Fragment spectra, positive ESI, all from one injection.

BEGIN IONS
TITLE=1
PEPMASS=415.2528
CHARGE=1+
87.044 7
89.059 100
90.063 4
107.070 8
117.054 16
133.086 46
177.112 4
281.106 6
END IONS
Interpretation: Likely Nonaethylene glycol, OCCOCCOCCOCCOCCOCCOCCOCCOCCO (C18H38O10, [M+H]+). Class: Organooxygen compounds. Estimated probability 0.81. tR 315 s.
Peaks:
87.044 = C4H7O2+
89.059 = C4H9O2+
107.070 = C4H11O3+
117.054 = C5H9O3+
133.086 = C6H13O3+
177.112 = C8H17O4+
Structure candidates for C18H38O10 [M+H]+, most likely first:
Nonaethylene glycol, OCCOCCOCCOCCOCCOCCOCCOCCOCCO (0.81)
none of these (0.19)

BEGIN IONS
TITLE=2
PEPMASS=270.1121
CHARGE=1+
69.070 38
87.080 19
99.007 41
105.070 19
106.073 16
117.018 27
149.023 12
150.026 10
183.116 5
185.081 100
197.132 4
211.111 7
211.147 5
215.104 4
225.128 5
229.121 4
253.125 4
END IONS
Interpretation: The ion is C16H16NO3+. This scan alone may not settle the call. Much of the strong signal is not assigned to this ion. tR 581 s.

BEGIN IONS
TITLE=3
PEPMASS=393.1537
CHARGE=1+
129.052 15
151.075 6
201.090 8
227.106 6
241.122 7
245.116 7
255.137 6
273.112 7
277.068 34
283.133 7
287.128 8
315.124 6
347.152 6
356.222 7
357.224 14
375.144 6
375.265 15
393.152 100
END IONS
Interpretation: Best ion formula, uncertain: C20H25O8+. tR 541 s.

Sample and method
Source given for the study: environmental samples
Mass spectrometer: Q Exactive
Preparation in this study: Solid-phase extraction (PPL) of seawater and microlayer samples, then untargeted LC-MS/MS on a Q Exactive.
Extract: solid-phase extraction (PPL)
Material: dissolved organic matter
Setting: seaspray mesocosm
Study: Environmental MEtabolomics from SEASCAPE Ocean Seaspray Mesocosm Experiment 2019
